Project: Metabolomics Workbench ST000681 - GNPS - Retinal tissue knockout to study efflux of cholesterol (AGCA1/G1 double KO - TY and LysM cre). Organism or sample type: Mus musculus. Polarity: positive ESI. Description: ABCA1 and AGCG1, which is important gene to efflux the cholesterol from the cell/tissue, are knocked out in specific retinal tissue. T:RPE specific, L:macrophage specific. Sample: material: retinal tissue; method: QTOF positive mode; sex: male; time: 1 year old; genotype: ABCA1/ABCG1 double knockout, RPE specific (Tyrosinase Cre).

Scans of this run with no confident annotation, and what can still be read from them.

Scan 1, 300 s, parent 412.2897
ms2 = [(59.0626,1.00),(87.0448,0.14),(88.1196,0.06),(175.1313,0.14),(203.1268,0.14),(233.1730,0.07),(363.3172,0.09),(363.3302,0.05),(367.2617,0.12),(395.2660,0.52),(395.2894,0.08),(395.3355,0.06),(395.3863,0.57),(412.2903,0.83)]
Precursor loses NH3 to 395.2660. Low-mass fragments fit 87.0448 C4H7O2+.

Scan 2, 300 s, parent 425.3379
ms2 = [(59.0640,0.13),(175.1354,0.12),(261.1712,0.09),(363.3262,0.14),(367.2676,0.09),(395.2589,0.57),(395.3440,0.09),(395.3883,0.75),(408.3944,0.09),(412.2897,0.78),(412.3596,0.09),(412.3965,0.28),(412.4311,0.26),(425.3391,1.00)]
Not annotated.

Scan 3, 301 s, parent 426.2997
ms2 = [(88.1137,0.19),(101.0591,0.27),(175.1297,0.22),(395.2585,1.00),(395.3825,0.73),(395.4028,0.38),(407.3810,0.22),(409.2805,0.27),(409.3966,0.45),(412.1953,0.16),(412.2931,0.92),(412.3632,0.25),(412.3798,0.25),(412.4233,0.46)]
Ion formula probably C27H40NO3+.

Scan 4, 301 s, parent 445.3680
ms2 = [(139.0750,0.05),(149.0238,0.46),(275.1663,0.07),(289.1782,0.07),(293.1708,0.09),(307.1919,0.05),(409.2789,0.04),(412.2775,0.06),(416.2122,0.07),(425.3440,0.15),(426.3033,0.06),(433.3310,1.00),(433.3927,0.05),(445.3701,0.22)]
Ion formula probably C29H49O3+. This spectrum alone may not be enough to confirm it. Much of the strong signal is not assigned to this ion.

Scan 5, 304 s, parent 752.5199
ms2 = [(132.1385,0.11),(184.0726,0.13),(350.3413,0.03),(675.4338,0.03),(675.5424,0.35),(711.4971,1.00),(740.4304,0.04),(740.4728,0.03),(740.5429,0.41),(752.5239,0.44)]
Likely formula C42H76NO9P ([M+H-H2O]+, ion C42H75NO8P+). Confidence 0.71.
Fragment ions: 132.1385 C7H18NO+ | 184.0726 C5H15NO4P+ | 711.4971 C40H72O8P+ loss of C2H3N | 752.5239 C42H75NO8P+ (precursor)

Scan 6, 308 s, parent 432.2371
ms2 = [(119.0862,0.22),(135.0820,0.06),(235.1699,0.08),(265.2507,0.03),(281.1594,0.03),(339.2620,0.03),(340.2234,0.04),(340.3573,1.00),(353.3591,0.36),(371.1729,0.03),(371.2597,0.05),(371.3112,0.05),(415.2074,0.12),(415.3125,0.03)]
Ion formula probably C24H34NO6+. This spectrum alone may not be enough to confirm it. Much of the strong signal is not assigned to this ion.

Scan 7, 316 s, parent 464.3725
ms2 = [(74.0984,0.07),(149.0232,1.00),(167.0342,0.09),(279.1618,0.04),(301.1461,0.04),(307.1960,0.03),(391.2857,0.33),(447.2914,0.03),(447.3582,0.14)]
[M+NH4]+ of C28H46O4; probably Didecyl phthalate, CCCCCCCCCCOC(=O)c1ccccc1C(=O)OCCCCCCCCCC or a near isomer. Class: Benzene and substituted derivatives. Confidence 0.74.
Fragment ions: 149.0232 C8H5O3+ | 167.0342 C8H7O4+ | 279.1618 C16H23O4+ | 391.2857 C24H39O4+ loss of C4H11N

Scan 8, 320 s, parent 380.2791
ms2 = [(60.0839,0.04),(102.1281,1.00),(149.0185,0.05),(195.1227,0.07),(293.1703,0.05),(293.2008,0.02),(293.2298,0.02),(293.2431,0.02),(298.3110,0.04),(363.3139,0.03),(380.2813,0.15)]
Ranked ion formulas (unconfirmed): C22H38NO4+ (score 0.59, explains 45%). Low-mass fragments fit 102.1281 C6H16N+.

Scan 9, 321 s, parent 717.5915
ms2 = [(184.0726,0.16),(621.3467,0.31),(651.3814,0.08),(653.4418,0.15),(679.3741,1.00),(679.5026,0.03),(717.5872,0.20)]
Composition C40H82N2O6P+; not identified further. Much of the strong signal is not assigned to this ion.

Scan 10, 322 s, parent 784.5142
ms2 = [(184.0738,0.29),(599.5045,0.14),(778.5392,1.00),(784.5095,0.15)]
Composition C42H75NO10P+; not identified further. Much of the strong signal is not assigned to this ion.

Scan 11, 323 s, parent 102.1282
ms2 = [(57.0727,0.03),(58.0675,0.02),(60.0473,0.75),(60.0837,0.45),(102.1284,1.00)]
Ion formula probably C6H16N+.

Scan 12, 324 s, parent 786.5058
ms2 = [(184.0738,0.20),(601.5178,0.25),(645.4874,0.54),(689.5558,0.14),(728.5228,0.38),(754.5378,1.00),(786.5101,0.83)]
Ion formula probably C42H75NO10P+. The selected precursor is its M+2 isotope peak. Confidence 0.61.

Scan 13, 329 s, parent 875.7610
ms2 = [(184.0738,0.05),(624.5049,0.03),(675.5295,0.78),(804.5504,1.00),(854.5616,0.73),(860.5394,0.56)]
Ion formula probably C50H104N2O7P+. Much of the strong signal is not assigned to this ion.

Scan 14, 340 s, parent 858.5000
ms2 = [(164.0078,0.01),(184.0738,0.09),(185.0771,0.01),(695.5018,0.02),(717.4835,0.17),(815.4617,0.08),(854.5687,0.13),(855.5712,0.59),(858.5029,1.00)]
Ion formula probably C49H74NNaO8P+.

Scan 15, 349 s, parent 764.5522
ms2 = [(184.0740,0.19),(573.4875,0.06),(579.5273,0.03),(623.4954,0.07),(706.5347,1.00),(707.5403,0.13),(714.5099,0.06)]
Likely the lipid PC O-36:6 (C44H78NO7P, [M+H]+). Confidence 0.79.
Fragment ions: 184.0740 C5H15NO4P+ | 573.4875 C37H65O4+

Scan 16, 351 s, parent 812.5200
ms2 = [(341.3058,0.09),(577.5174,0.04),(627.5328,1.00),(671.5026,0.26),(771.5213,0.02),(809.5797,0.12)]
Ion formula probably C47H75NO8P+. Confidence 0.61.
Fragment ions: 341.3058 C21H41O3+ | 577.5174 C37H69O4+

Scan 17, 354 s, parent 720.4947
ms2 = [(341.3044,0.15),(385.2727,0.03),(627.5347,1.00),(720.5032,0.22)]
Ranked ion formulas (unconfirmed): C41H71NO7P+ (score 0.30, explains 94%).

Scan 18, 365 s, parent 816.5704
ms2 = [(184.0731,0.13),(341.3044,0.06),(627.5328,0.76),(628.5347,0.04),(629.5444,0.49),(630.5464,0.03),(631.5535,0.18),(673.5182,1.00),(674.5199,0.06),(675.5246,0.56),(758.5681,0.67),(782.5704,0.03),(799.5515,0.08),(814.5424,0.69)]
Ion formula probably C44H83NO10P+. Class: Glycerophospholipids. This scan alone may not settle the call. Confidence 0.85.
Fragment ions: 184.0731 C5H15NO4P+ | 341.3044 C21H41O3+ | 631.5535 C37H75O7+ | 673.5182 C38H74O7P+ | 675.5246 C41H71O7+ | 758.5681 C42H81NO8P+ loss of C2H2O2 | 799.5515 C44H80O10P+ loss of NH3

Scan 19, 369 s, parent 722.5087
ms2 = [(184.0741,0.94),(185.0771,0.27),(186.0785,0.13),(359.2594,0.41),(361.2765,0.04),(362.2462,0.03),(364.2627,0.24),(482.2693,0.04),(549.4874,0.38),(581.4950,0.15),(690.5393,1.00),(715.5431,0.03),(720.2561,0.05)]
Composition C41H73NO7P+; not identified further. Class: Glycerophospholipids. Confidence 0.99.
Fragment ions: 184.0741 C5H15NO4P+ | 359.2594 C23H35O3+ | 361.2765 C23H37O3+ | 482.2693 C25H41NO6P+ | 549.4874 C35H65O4+ | 581.4950 C39H65O3+

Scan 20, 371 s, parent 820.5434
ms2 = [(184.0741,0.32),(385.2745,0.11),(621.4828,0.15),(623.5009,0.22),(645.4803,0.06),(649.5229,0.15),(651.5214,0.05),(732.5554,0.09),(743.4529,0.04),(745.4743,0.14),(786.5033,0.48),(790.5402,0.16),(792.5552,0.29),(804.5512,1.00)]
Precursor loses CO to 792.5552, CH2O to 790.5402.

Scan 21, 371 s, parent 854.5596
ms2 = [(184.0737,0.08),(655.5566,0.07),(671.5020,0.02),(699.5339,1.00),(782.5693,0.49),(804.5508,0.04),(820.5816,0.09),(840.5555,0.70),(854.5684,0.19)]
Tentatively the lipid PC 40:7 (C48H82NO8P, [M+Na]+). This ion alone may not settle the call. Confidence 0.54.
Fragment ions: 840.5555 C47H80NNaO8P+ loss of CH2 | 854.5684 C48H82NNaO8P+ (precursor)

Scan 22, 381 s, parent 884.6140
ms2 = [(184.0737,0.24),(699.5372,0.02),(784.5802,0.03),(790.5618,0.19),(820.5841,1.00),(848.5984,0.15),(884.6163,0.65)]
Ion formula probably C52H87NO8P+. Confidence 0.64.
Fragment ions: 184.0737 C5H15NO4P+ | 820.5841 C47H83NO8P+ loss of C5H4 | 848.5984 C52H83NO6P+ loss of 2 H2O | 884.6163 C52H87NO8P+ (precursor)

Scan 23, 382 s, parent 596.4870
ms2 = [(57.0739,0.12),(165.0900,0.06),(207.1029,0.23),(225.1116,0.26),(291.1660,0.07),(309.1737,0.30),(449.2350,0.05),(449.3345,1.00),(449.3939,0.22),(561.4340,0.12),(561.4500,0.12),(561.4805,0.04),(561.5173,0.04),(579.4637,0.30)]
Precursor loses NH3 to 579.4637, H2O + NH3 to 561.4500.

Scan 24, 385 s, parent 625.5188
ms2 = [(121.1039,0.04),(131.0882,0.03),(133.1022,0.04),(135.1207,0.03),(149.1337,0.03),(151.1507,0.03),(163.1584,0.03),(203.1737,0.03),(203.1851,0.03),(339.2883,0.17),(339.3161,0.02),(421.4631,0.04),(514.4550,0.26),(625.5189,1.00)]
Low-mass fragments fit 149.1337 C11H17+, 133.1022 C10H13+.

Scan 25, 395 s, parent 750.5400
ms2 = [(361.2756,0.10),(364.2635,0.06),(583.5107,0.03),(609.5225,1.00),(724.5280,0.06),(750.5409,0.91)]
Composition C43H77NO7P+; not identified further.

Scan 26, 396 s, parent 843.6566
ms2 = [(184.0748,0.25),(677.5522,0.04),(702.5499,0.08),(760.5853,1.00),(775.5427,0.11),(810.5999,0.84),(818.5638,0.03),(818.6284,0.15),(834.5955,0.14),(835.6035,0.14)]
Likely formula C47H88NO8P ([M+NH4]+, ion C47H92N2O8P+). Much of the strong signal is not assigned to this ion.

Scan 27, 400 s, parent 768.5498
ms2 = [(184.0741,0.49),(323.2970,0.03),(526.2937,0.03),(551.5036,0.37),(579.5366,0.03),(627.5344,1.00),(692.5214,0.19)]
Ion formula probably C43H79NO8P+. Class: Glycerophospholipids. Confidence 0.80.
Fragment ions: 184.0741 C5H15NO4P+ | 551.5036 C35H67O4+ | 627.5344 C41H71O4+ | 692.5214 C37H75NO8P+ loss of C6H4

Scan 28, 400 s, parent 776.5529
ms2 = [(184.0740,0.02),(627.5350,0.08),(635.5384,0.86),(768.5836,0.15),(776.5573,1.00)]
Composition C45H79NO7P+; not identified further.

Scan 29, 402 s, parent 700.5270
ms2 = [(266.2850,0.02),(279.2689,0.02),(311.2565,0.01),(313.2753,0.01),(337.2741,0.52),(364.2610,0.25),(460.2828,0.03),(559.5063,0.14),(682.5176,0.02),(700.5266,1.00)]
Tentatively the lipid PE O-34:3 (C39H74NO7P, [M+H]+). Confidence 0.58.
Fragment ions: 279.2689 C19H35O+ | 337.2741 C21H37O3+ | 364.2610 C18H39NO4P+ | 460.2828 C23H43NO6P+ | 559.5063 C37H67O3+ | 700.5266 C39H75NO7P+ (precursor)
